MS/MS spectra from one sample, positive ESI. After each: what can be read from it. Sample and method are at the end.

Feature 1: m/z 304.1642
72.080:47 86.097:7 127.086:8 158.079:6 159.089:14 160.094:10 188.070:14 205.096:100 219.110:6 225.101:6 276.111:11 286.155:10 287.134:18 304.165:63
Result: Likely Val-trp, CC(C)C(N)C(=O)NC(Cc1c[nH]c2ccccc12)C(=O)O or a close isomer (C16H21N3O3, [M+H]+). Likely class: Carboxylic acids and derivatives. (p = 0.74). It comes off at 2.6 min.
Annotated peaks: 304.165 = C16H22N3O3+ (precursor); 286.155 = C16H20N3O2+ loss of H2O; 225.101 = C14H13N2O+ loss of C2H9NO2; 205.096 = C11H13N2O2+ loss of C5H9NO; 188.070 = C11H10NO2+ loss of C5H12N2O; 127.086 = C6H11N2O+ loss of C10H11NO2; 86.097 = C5H12N+; 72.080 = C4H10N+
Candidates for C16H21N3O3 [M+H]+, with the chance of each: Val-trp, CC(C)C(N)C(=O)NC(Cc1c[nH]c2ccccc12)C(=O)O: 0.74; 2-(2-aminopentanoylamino)-3-(1H-indol-3-yl)propanoic acid, CCCC(N)C(=O)NC(Cc1c[nH]c2ccccc12)C(=O)O: 0.05; CC(C)C(N)C(=O)NC(Cc1cc2ccccc2[nH]1)C(=O)O: 0.05; something else: 0.16

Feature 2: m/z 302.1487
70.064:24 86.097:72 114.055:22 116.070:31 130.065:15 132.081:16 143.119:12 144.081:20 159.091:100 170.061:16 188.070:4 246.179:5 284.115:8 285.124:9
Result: Likely trp-pro, NC(Cc1c[nH]c2ccccc12)C(=O)N1CCCC1C(=O)O or a close isomer (C16H19N3O3, [M+H]+). (p = 0.75). It comes off at 2.7 min.
Annotated peaks: 285.124 = C16H17N2O3+ loss of NH3; 188.070 = C11H10NO2+ loss of C5H10N2O; 170.061 = C11H8NO+ loss of C5H12N2O2; 159.091 = C10H11N2+ loss of C6H9NO3; 144.081 = C10H10N+ loss of C6H10N2O3; 143.119 = C7H15N2O+ loss of C9H5NO2; 132.081 = C9H10N+ loss of C7H10N2O3; 130.065 = C9H8N+ loss of C7H12N2O3; 116.070 = C5H10NO2+ loss of C11H10N2O; 114.055 = C5H8NO2+ loss of C11H12N2O; 86.097 = C5H12N+; 70.064 = C4H8N+
Candidates for C16H19N3O3 [M+H]+, with the chance of each: trp-pro, NC(Cc1c[nH]c2ccccc12)C(=O)N1CCCC1C(=O)O: 0.75; something else: 0.25

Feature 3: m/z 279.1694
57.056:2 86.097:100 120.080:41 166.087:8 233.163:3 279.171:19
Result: Tentatively H-Leu-Phe-OH, CC(C)CC(N)C(=O)NC(Cc1ccccc1)C(=O)O or a related isomer (C15H22N2O3, [M+H]+). Likely class: Carboxylic acids and derivatives. (p = 0.53). It comes off at 2.7 min.
Annotated peaks: 279.171 = C15H23N2O3+ (precursor); 166.087 = C9H12NO2+ loss of C6H11NO; 120.080 = C8H10N+ loss of C7H13NO3; 86.097 = C5H12N+ loss of C10H11NO3
Candidates for C15H22N2O3 [M+H]+, with the chance of each: H-Leu-Phe-OH, CC(C)CC(N)C(=O)NC(Cc1ccccc1)C(=O)O: 0.53; H-Ile-Phe, CCC(C)C(N)C(=O)NC(Cc1ccccc1)C(=O)O: 0.06; something else: 0.41

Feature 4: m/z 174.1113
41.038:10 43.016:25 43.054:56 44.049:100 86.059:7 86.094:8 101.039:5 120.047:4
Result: Tentatively N-acetyl-l-leucine, CC(=O)NC(CC(C)C)C(=O)O or a related isomer (C8H15NO3, [M+H]+). (p = 0.51). It comes off at 2.7 min.
Annotated peaks: 44.049 = C2H6N+ loss of C6H10O3; 43.054 = C3H7+ loss of C5H9NO3; 41.038 = C3H5+ loss of C5H11NO3
Candidates for C8H15NO3 [M+H]+, with the chance of each: N-acetyl-l-leucine, CC(=O)NC(CC(C)C)C(=O)O: 0.51; something else: 0.49

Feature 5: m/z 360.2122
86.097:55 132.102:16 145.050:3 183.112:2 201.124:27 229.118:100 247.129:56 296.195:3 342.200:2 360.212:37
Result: Tentatively Leu-Asp-Ile, CCC(C)C(NC(=O)C(CC(=O)O)NC(=O)C(N)CC(C)C)C(=O)O or a related isomer (C16H29N3O6, [M+H]+). (p = 0.51). It comes off at 2.6 min.
Annotated peaks: 360.212 = C16H30N3O6+ (precursor); 247.129 = C10H19N2O5+ loss of C6H11NO; 229.118 = C10H17N2O4+ loss of C6H13NO2; 201.124 = C9H17N2O3+ loss of C7H13NO3; 132.102 = C6H14NO2+; 86.097 = C5H12N+
Candidates for C16H29N3O6 [M+H]+, with the chance of each: Ile-Asp-Ile, CCC(C)C(N)C(=O)NC(CC(=O)O)C(=O)NC(C(=O)O)C(C)CC: 0.13; Leu-Asp-Ile, CCC(C)C(NC(=O)C(CC(=O)O)NC(=O)C(N)CC(C)C)C(=O)O: 0.08; Ile-Asp-Leu, CCC(C)C(N)C(=O)NC(CC(=O)O)C(=O)NC(CC(C)C)C(=O)O: 0.06; Leu-Asp-Leu, CC(C)CC(N)C(=O)NC(CC(=O)O)C(=O)NC(CC(C)C)C(=O)O: 0.06; something else: 0.67

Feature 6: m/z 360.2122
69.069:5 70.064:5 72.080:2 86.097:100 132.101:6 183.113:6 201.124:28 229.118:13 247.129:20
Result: Tentatively Leu-Asp-Ile, CCC(C)C(NC(=O)C(CC(=O)O)NC(=O)C(N)CC(C)C)C(=O)O or a related isomer (C16H29N3O6, [M+H]+). (p = 0.51). It comes off at 2.5 min.
Annotated peaks: 247.129 = C10H19N2O5+ loss of C6H11NO; 229.118 = C10H17N2O4+ loss of C6H13NO2; 201.124 = C9H17N2O3+ loss of C7H13NO3; 183.113 = C9H15N2O2+ loss of C7H15NO4; 132.101 = C6H14NO2+; 86.097 = C5H12N+; 70.064 = C4H8N+; 69.069 = C5H9+
Candidates for C16H29N3O6 [M+H]+, with the chance of each: Ile-Asp-Ile, CCC(C)C(N)C(=O)NC(CC(=O)O)C(=O)NC(C(=O)O)C(C)CC: 0.13; Leu-Asp-Ile, CCC(C)C(NC(=O)C(CC(=O)O)NC(=O)C(N)CC(C)C)C(=O)O: 0.08; Ile-Asp-Leu, CCC(C)C(N)C(=O)NC(CC(=O)O)C(=O)NC(CC(C)C)C(=O)O: 0.06; Leu-Asp-Leu, CC(C)CC(N)C(=O)NC(CC(=O)O)C(=O)NC(CC(C)C)C(=O)O: 0.06; something else: 0.67

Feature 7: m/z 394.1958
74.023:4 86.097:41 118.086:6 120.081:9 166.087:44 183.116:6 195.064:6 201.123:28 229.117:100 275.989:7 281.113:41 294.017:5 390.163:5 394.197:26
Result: Ion C19H28N3O6+, likely [M+H]+ of C19H27N3O6; structure open. (p = 0.97). It comes off at 2.8 min.
Annotated peaks: 394.197 = C19H28N3O6+ (precursor); 281.113 = C13H17N2O5+ loss of C6H11NO; 229.117 = C10H17N2O4+ loss of C9H11NO2; 201.123 = C9H17N2O3+ loss of C10H11NO3; 195.064 = C10H11O4+ loss of C9H17N3O2; 183.116 = C14H15+; 166.087 = C9H12NO2+; 120.081 = C8H10N+; 118.086 = C5H12NO2+; 86.097 = C5H12N+; 74.023 = C2H4NO2+
Candidates for C19H27N3O6 [M+H]+, with the chance of each: Ile-Asp-Phe, CCC(C)C(N)C(=O)NC(CC(=O)O)C(=O)NC(Cc1ccccc1)C(=O)O: 0.07; Leu-Asp-Phe, CC(C)CC(N)C(=O)NC(CC(=O)O)C(=O)NC(Cc1ccccc1)C(=O)O: 0.07; something else: 0.86

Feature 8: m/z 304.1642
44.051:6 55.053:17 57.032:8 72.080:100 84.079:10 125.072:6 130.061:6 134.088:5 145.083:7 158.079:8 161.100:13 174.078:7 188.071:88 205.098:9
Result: Likely Val-trp, CC(C)C(N)C(=O)NC(Cc1c[nH]c2ccccc12)C(=O)O or a close isomer (C16H21N3O3, [M+H]+). Likely class: Carboxylic acids and derivatives. (p = 0.83). It comes off at 2.6 min.
Annotated peaks: 205.098 = C11H13N2O2+ loss of C5H9NO; 188.071 = C11H10NO2+ loss of C5H12N2O; 130.061 = C4H8N3O2+ loss of C12H14O; 72.080 = C4H10N+
Candidates for C16H21N3O3 [M+H]+, with the chance of each: Val-trp, CC(C)C(N)C(=O)NC(Cc1c[nH]c2ccccc12)C(=O)O: 0.83; something else: 0.17

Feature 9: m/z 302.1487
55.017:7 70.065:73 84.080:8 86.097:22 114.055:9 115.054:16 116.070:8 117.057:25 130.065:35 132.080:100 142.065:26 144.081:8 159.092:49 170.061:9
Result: Likely trp-pro, NC(Cc1c[nH]c2ccccc12)C(=O)N1CCCC1C(=O)O or a close isomer (C16H19N3O3, [M+H]+). Likely class: Carboxylic acids and derivatives. (p = 0.85). It comes off at 2.6 min.
Annotated peaks: 159.092 = C10H11N2+ loss of C6H9NO3; 144.081 = C10H10N+ loss of C6H10N2O3; 142.065 = C10H8N+ loss of C6H12N2O3; 132.080 = C9H10N+ loss of C7H10N2O3; 130.065 = C9H8N+ loss of C7H12N2O3; 117.057 = C8H7N+•; 116.070 = C5H10NO2+ loss of C11H10N2O; 115.054 = C9H7+ loss of C7H13N3O3; 114.055 = C5H8NO2+ loss of C11H12N2O; 86.097 = C5H12N+; 84.080 = C5H10N+; 70.065 = C4H8N+; 55.017 = C3H3O+
Candidates for C16H19N3O3 [M+H]+, with the chance of each: trp-pro, NC(Cc1c[nH]c2ccccc12)C(=O)N1CCCC1C(=O)O: 0.47; something else: 0.53

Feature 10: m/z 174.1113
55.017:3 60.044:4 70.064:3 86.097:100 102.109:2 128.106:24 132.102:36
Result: Tentatively N-acetyl-l-leucine, CC(=O)NC(CC(C)C)C(=O)O or a related isomer (C8H15NO3, [M+H]+). Likely class: Carboxylic acids and derivatives. (p = 0.63). It comes off at 2.7 min.
Annotated peaks: 132.102 = C6H14NO2+ loss of C2H2O; 128.106 = C7H14NO+ loss of CH2O2; 86.097 = C5H12N+ loss of C3H4O3
Candidates for C8H15NO3 [M+H]+, with the chance of each: N-acetyl-l-leucine, CC(=O)NC(CC(C)C)C(=O)O: 0.63; N-Acetyl-allo-isoleucine, CCC(C)C(NC(C)=O)C(=O)O: 0.06; N-acetyl-d-norleucine, CCCCC(NC(C)=O)C(=O)O: 0.06; something else: 0.25

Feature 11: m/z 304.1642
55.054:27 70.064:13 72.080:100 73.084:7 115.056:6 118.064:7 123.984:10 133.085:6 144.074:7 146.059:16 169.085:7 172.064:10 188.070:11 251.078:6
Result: Likely Val-trp, CC(C)C(N)C(=O)NC(Cc1c[nH]c2ccccc12)C(=O)O or a close isomer (C16H21N3O3, [M+H]+). (p = 0.80). It comes off at 2.6 min.
Annotated peaks: 188.070 = C11H10NO2+ loss of C5H12N2O; 172.064 = C10H8N2O+•; 169.085 = C9H13O3+ loss of C7H9N3; 146.059 = C9H8NO+ loss of C7H14N2O2; 72.080 = C4H10N+; 55.054 = C4H7+
Candidates for C16H21N3O3 [M+H]+, with the chance of each: Val-trp, CC(C)C(N)C(=O)NC(Cc1c[nH]c2ccccc12)C(=O)O: 0.80; something else: 0.20

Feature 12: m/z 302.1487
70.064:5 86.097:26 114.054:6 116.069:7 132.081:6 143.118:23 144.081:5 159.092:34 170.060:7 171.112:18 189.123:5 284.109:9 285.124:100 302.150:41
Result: Likely trp-pro, NC(Cc1c[nH]c2ccccc12)C(=O)N1CCCC1C(=O)O or a close isomer (C16H19N3O3, [M+H]+). Likely class: Carboxylic acids and derivatives. (p = 0.76). It comes off at 2.7 min.
Annotated peaks: 302.150 = C16H20N3O3+ (precursor); 285.124 = C16H17N2O3+ loss of NH3; 171.112 = C8H15N2O2+ loss of C8H5NO; 170.060 = C11H8NO+ loss of C5H12N2O2; 159.092 = C10H11N2+ loss of C6H9NO3; 144.081 = C10H10N+ loss of C6H10N2O3; 143.118 = C7H15N2O+ loss of C9H5NO2; 132.081 = C9H10N+ loss of C7H10N2O3; 114.054 = C5H8NO2+ loss of C11H12N2O; 86.097 = C5H12N+
Candidates for C16H19N3O3 [M+H]+, with the chance of each: trp-pro, NC(Cc1c[nH]c2ccccc12)C(=O)N1CCCC1C(=O)O: 0.76; something else: 0.24

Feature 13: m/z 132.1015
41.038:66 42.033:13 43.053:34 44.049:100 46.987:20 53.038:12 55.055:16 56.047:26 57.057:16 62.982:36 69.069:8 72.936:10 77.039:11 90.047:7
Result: Tentatively Leucine, CC(C)CC(N)C(=O)O or a related isomer (C6H13NO2, [M+H]+). (p = 0.64). It comes off at 2.8 min.
Annotated peaks: 69.069 = C5H9+ loss of CH5NO2; 53.038 = C4H5+ loss of C2H9NO2; 44.049 = C2H6N+ loss of C4H8O2; 42.033 = C2H4N+ loss of C4H10O2; 41.038 = C3H5+ loss of C3H9NO2
Candidates for C6H13NO2 [M+H]+, with the chance of each: Leucine, CC(C)CC(N)C(=O)O: 0.64; Isoleucine, CCC(C)C(N)C(=O)O: 0.05; something else: 0.31

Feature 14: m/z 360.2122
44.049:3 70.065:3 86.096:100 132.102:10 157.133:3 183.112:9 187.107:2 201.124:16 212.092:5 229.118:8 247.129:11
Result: Tentatively Leu-Asp-Ile, CCC(C)C(NC(=O)C(CC(=O)O)NC(=O)C(N)CC(C)C)C(=O)O or a related isomer (C16H29N3O6, [M+H]+). (p = 0.51). It comes off at 2.6 min.
Annotated peaks: 247.129 = C10H19N2O5+ loss of C6H11NO; 229.118 = C10H17N2O4+ loss of C6H13NO2; 212.092 = C10H14NO4+ loss of C6H16N2O2; 201.124 = C9H17N2O3+ loss of C7H13NO3; 183.112 = C9H15N2O2+ loss of C7H15NO4; 132.102 = C6H14NO2+; 86.096 = C5H12N+
Candidates for C16H29N3O6 [M+H]+, with the chance of each: Ile-Asp-Ile, CCC(C)C(N)C(=O)NC(CC(=O)O)C(=O)NC(C(=O)O)C(C)CC: 0.13; Leu-Asp-Ile, CCC(C)C(NC(=O)C(CC(=O)O)NC(=O)C(N)CC(C)C)C(=O)O: 0.08; Ile-Asp-Leu, CCC(C)C(N)C(=O)NC(CC(=O)O)C(=O)NC(CC(C)C)C(=O)O: 0.06; Leu-Asp-Leu, CC(C)CC(N)C(=O)NC(CC(=O)O)C(=O)NC(CC(C)C)C(=O)O: 0.06; something else: 0.67

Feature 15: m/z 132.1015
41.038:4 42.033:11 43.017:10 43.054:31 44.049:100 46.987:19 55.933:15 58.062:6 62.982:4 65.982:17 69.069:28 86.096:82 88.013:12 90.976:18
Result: Tentatively Leucine, CC(C)CC(N)C(=O)O or a related isomer (C6H13NO2, [M+H]+). Likely class: Carboxylic acids and derivatives. (p = 0.54). It comes off at 2.8 min.
Annotated peaks: 86.096 = C5H12N+ loss of CH2O2; 69.069 = C5H9+ loss of CH5NO2; 44.049 = C2H6N+ loss of C4H8O2; 43.054 = C3H7+ loss of C3H7NO2; 43.017 = C2H3O+ loss of C4H11NO; 42.033 = C2H4N+ loss of C4H10O2
Candidates for C6H13NO2 [M+H]+, with the chance of each: Leucine, CC(C)CC(N)C(=O)O: 0.54; Isoleucine, CCC(C)C(N)C(=O)O: 0.10; something else: 0.36

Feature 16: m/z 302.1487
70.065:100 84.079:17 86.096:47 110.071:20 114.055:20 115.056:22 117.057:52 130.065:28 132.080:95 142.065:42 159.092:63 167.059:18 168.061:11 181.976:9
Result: Likely trp-pro, NC(Cc1c[nH]c2ccccc12)C(=O)N1CCCC1C(=O)O or a close isomer (C16H19N3O3, [M+H]+). Likely class: Carboxylic acids and derivatives. (p = 0.83). It comes off at 2.7 min.
Annotated peaks: 167.059 = C11H7N2+ loss of C5H13NO3; 159.092 = C10H11N2+ loss of C6H9NO3; 142.065 = C10H8N+ loss of C6H12N2O3; 132.080 = C9H10N+ loss of C7H10N2O3; 130.065 = C9H8N+ loss of C7H12N2O3; 117.057 = C8H7N+•; 114.055 = C5H8NO2+ loss of C11H12N2O; 110.071 = C5H8N3+ loss of C11H12O3; 86.096 = C5H12N+; 70.065 = C4H8N+
Candidates for C16H19N3O3 [M+H]+, with the chance of each: trp-pro, NC(Cc1c[nH]c2ccccc12)C(=O)N1CCCC1C(=O)O: 0.47; something else: 0.53

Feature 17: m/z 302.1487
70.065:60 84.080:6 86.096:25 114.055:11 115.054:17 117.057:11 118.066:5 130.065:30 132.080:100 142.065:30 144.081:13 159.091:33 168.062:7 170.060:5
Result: Likely trp-pro, NC(Cc1c[nH]c2ccccc12)C(=O)N1CCCC1C(=O)O or a close isomer (C16H19N3O3, [M+H]+). (p = 0.85). It comes off at 2.6 min.
Annotated peaks: 170.060 = C11H8NO+ loss of C5H12N2O2; 159.091 = C10H11N2+ loss of C6H9NO3; 144.081 = C10H10N+ loss of C6H10N2O3; 142.065 = C10H8N+ loss of C6H12N2O3; 132.080 = C9H10N+ loss of C7H10N2O3; 130.065 = C9H8N+ loss of C7H12N2O3; 118.066 = C8H8N+ loss of C8H12N2O3; 117.057 = C8H7N+•; 115.054 = C9H7+ loss of C7H13N3O3; 114.055 = C5H8NO2+ loss of C11H12N2O; 86.096 = C5H12N+; 84.080 = C5H10N+; 70.065 = C4H8N+
Candidates for C16H19N3O3 [M+H]+, with the chance of each: trp-pro, NC(Cc1c[nH]c2ccccc12)C(=O)N1CCCC1C(=O)O: 0.47; something else: 0.53

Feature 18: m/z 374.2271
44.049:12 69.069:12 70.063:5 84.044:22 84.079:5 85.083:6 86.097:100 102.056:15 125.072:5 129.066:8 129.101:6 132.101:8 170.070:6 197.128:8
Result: Ion C17H32N3O6+, likely [M+H]+ of C17H31N3O6; structure open. (p = 0.80). It comes off at 2.6 min.
Annotated peaks: 197.128 = C10H17N2O2+ loss of C7H15NO4; 170.070 = C10H8N3+; 132.101 = C6H14NO2+; 129.066 = C5H9N2O2+; 86.097 = C5H12N+; 84.044 = C4H6NO+; 69.069 = C5H9+; 44.049 = C2H6N+
Candidates for C17H31N3O6 [M+H]+, with the chance of each: Ile-Glu-Ile, CCC(C)C(N)C(=O)NC(CCC(=O)O)C(=O)NC(C(=O)O)C(C)CC: 0.15; Ile-Glu-Leu, CCC(C)C(N)C(=O)NC(CCC(=O)O)C(=O)NC(CC(C)C)C(=O)O: 0.07; Leu-Glu-Ile, CCC(C)C(NC(=O)C(CCC(=O)O)NC(=O)C(N)CC(C)C)C(=O)O: 0.07; Ile-Leu-Glu, CCC(C)C(N)C(=O)NC(CC(C)C)C(=O)NC(CCC(=O)O)C(=O)O: 0.05; something else: 0.66

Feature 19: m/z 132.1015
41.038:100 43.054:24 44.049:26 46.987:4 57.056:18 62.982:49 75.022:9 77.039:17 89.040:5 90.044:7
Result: Tentatively Leucine, CC(C)CC(N)C(=O)O or a related isomer (C6H13NO2, [M+H]+). Likely class: Carboxylic acids and derivatives. (p = 0.62). It comes off at 2.7 min.
Annotated peaks: 44.049 = C2H6N+ loss of C4H8O2; 43.054 = C3H7+ loss of C3H7NO2; 41.038 = C3H5+ loss of C3H9NO2
Candidates for C6H13NO2 [M+H]+, with the chance of each: Leucine, CC(C)CC(N)C(=O)O: 0.62; Isoleucine, CCC(C)C(N)C(=O)O: 0.05; something else: 0.33

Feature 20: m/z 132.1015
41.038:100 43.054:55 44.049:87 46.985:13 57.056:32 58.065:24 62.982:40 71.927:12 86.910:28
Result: Tentatively Leucine, CC(C)CC(N)C(=O)O or a related isomer (C6H13NO2, [M+H]+). Likely class: Carboxylic acids and derivatives. (p = 0.62). It comes off at 2.7 min.
Annotated peaks: 58.065 = C3H8N+ loss of C3H6O2; 44.049 = C2H6N+ loss of C4H8O2; 43.054 = C3H7+ loss of C3H7NO2; 41.038 = C3H5+ loss of C3H9NO2
Candidates for C6H13NO2 [M+H]+, with the chance of each: Leucine, CC(C)CC(N)C(=O)O: 0.62; Isoleucine, CCC(C)C(N)C(=O)O: 0.05; something else: 0.33

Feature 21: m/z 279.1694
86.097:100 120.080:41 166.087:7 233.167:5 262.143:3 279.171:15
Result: Tentatively H-Leu-Phe-OH, CC(C)CC(N)C(=O)NC(Cc1ccccc1)C(=O)O or a related isomer (C15H22N2O3, [M+H]+). Likely class: Carboxylic acids and derivatives. (p = 0.53). It comes off at 2.7 min.
Annotated peaks: 279.171 = C15H23N2O3+ (precursor); 166.087 = C9H12NO2+ loss of C6H11NO; 120.080 = C8H10N+ loss of C7H13NO3; 86.097 = C5H12N+ loss of C10H11NO3
Candidates for C15H22N2O3 [M+H]+, with the chance of each: H-Leu-Phe-OH, CC(C)CC(N)C(=O)NC(Cc1ccccc1)C(=O)O: 0.53; H-Ile-Phe, CCC(C)C(N)C(=O)NC(Cc1ccccc1)C(=O)O: 0.06; something else: 0.41

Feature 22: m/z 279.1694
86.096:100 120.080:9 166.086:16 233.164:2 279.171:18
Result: Tentatively H-Leu-Phe-OH, CC(C)CC(N)C(=O)NC(Cc1ccccc1)C(=O)O or a related isomer (C15H22N2O3, [M+H]+). Likely class: Carboxylic acids and derivatives. (p = 0.53). It comes off at 2.8 min.
Annotated peaks: 279.171 = C15H23N2O3+ (precursor); 166.086 = C9H12NO2+ loss of C6H11NO; 120.080 = C8H10N+ loss of C7H13NO3; 86.096 = C5H12N+ loss of C10H11NO3
Candidates for C15H22N2O3 [M+H]+, with the chance of each: H-Leu-Phe-OH, CC(C)CC(N)C(=O)NC(Cc1ccccc1)C(=O)O: 0.53; H-Ile-Phe, CCC(C)C(N)C(=O)NC(Cc1ccccc1)C(=O)O: 0.06; something else: 0.41

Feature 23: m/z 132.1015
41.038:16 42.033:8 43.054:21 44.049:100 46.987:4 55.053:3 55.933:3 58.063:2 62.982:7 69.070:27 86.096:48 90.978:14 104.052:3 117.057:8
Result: Tentatively Leucine, CC(C)CC(N)C(=O)O or a related isomer (C6H13NO2, [M+H]+). Likely class: Carboxylic acids and derivatives. (p = 0.54). It comes off at 2.6 min.
Annotated peaks: 86.096 = C5H12N+ loss of CH2O2; 69.070 = C5H9+ loss of CH5NO2; 44.049 = C2H6N+ loss of C4H8O2; 43.054 = C3H7+ loss of C3H7NO2; 42.033 = C2H4N+ loss of C4H10O2; 41.038 = C3H5+ loss of C3H9NO2
Candidates for C6H13NO2 [M+H]+, with the chance of each: Leucine, CC(C)CC(N)C(=O)O: 0.54; Isoleucine, CCC(C)C(N)C(=O)O: 0.10; something else: 0.36

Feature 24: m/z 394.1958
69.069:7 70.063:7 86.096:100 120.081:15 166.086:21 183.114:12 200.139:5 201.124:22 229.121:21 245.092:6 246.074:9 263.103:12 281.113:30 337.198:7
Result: Ion C19H28N3O6+, likely [M+H]+ of C19H27N3O6; structure open. (p = 0.98). It comes off at 2.8 min.
Annotated peaks: 281.113 = C13H17N2O5+ loss of C6H11NO; 263.103 = C13H15N2O4+ loss of C6H13NO2; 246.074 = C13H12NO4+ loss of C6H16N2O2; 245.092 = C13H13N2O3+ loss of C6H15NO3; 201.124 = C9H17N2O3+ loss of C10H11NO3; 200.139 = C9H18N3O2+ loss of C10H10O4; 183.114 = C9H15N2O2+; 166.086 = C9H12NO2+; 120.081 = C8H10N+; 86.096 = C5H12N+; 69.069 = C5H9+
Candidates for C19H27N3O6 [M+H]+, with the chance of each: Ile-Asp-Phe, CCC(C)C(N)C(=O)NC(CC(=O)O)C(=O)NC(Cc1ccccc1)C(=O)O: 0.30; Leu-Asp-Phe, CC(C)CC(N)C(=O)NC(CC(=O)O)C(=O)NC(Cc1ccccc1)C(=O)O: 0.12; something else: 0.58

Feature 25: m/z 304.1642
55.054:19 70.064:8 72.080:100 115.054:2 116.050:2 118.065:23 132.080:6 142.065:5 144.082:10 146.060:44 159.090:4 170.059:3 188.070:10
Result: Likely Val-trp, CC(C)C(N)C(=O)NC(Cc1c[nH]c2ccccc12)C(=O)O or a close isomer (C16H21N3O3, [M+H]+). Likely class: Carboxylic acids and derivatives. (p = 0.85). It comes off at 2.6 min.
Annotated peaks: 188.070 = C11H10NO2+ loss of C5H12N2O; 146.060 = C9H8NO+ loss of C7H14N2O2; 142.065 = C10H8N+ loss of C6H14N2O3; 132.080 = C9H10N+ loss of C7H12N2O3; 118.065 = C8H8N+ loss of C8H14N2O3; 72.080 = C4H10N+; 70.064 = C4H8N+; 55.054 = C4H7+
Candidates for C16H21N3O3 [M+H]+, with the chance of each: Val-trp, CC(C)C(N)C(=O)NC(Cc1c[nH]c2ccccc12)C(=O)O: 0.85; something else: 0.15

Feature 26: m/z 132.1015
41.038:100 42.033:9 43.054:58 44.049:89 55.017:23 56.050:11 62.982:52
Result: Tentatively Leucine, CC(C)CC(N)C(=O)O or a related isomer (C6H13NO2, [M+H]+). (p = 0.63). It comes off at 2.5 min.
Annotated peaks: 56.050 = C3H6N+ loss of C3H8O2; 55.017 = C3H3O+ loss of C3H11NO; 44.049 = C2H6N+ loss of C4H8O2; 43.054 = C3H7+ loss of C3H7NO2; 42.033 = C2H4N+ loss of C4H10O2; 41.038 = C3H5+ loss of C3H9NO2
Candidates for C6H13NO2 [M+H]+, with the chance of each: Leucine, CC(C)CC(N)C(=O)O: 0.63; Isoleucine, CCC(C)C(N)C(=O)O: 0.05; something else: 0.32

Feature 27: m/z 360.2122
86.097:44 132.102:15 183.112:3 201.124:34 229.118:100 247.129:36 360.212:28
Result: Tentatively Leu-Asp-Ile, CCC(C)C(NC(=O)C(CC(=O)O)NC(=O)C(N)CC(C)C)C(=O)O or a related isomer (C16H29N3O6, [M+H]+). (p = 0.51). It comes off at 2.6 min.
Annotated peaks: 360.212 = C16H30N3O6+ (precursor); 247.129 = C10H19N2O5+ loss of C6H11NO; 229.118 = C10H17N2O4+ loss of C6H13NO2; 201.124 = C9H17N2O3+ loss of C7H13NO3; 132.102 = C6H14NO2+; 86.097 = C5H12N+
Candidates for C16H29N3O6 [M+H]+, with the chance of each: Ile-Asp-Ile, CCC(C)C(N)C(=O)NC(CC(=O)O)C(=O)NC(C(=O)O)C(C)CC: 0.13; Leu-Asp-Ile, CCC(C)C(NC(=O)C(CC(=O)O)NC(=O)C(N)CC(C)C)C(=O)O: 0.08; Ile-Asp-Leu, CCC(C)C(N)C(=O)NC(CC(=O)O)C(=O)NC(CC(C)C)C(=O)O: 0.06; Leu-Asp-Leu, CC(C)CC(N)C(=O)NC(CC(=O)O)C(=O)NC(CC(C)C)C(=O)O: 0.06; something else: 0.67

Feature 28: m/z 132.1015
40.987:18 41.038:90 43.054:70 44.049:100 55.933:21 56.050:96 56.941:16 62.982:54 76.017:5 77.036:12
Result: Tentatively Leucine, CC(C)CC(N)C(=O)O or a related isomer (C6H13NO2, [M+H]+). Likely class: Carboxylic acids and derivatives. (p = 0.62). It comes off at 2.6 min.
Annotated peaks: 56.050 = C3H6N+ loss of C3H8O2; 44.049 = C2H6N+ loss of C4H8O2; 43.054 = C3H7+ loss of C3H7NO2; 41.038 = C3H5+ loss of C3H9NO2
Candidates for C6H13NO2 [M+H]+, with the chance of each: Leucine, CC(C)CC(N)C(=O)O: 0.62; Isoleucine, CCC(C)C(N)C(=O)O: 0.05; something else: 0.33

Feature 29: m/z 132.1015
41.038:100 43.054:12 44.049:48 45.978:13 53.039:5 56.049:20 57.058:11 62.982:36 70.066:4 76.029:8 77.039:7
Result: Tentatively Leucine, CC(C)CC(N)C(=O)O or a related isomer (C6H13NO2, [M+H]+). (p = 0.63). It comes off at 2.6 min.
Annotated peaks: 56.049 = C3H6N+ loss of C3H8O2; 53.039 = C4H5+ loss of C2H9NO2; 44.049 = C2H6N+ loss of C4H8O2; 43.054 = C3H7+ loss of C3H7NO2; 41.038 = C3H5+ loss of C3H9NO2
Candidates for C6H13NO2 [M+H]+, with the chance of each: Leucine, CC(C)CC(N)C(=O)O: 0.63; Isoleucine, CCC(C)C(N)C(=O)O: 0.05; something else: 0.32

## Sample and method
Species: Penicillium atrosanguineum
Acquired on: 6545 Q-TOF LC/MS
Preparation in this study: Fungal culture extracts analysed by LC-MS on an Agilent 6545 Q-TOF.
Project: Phoenicin switch: Penicillium atrosanguineum on various growth media
MassIVE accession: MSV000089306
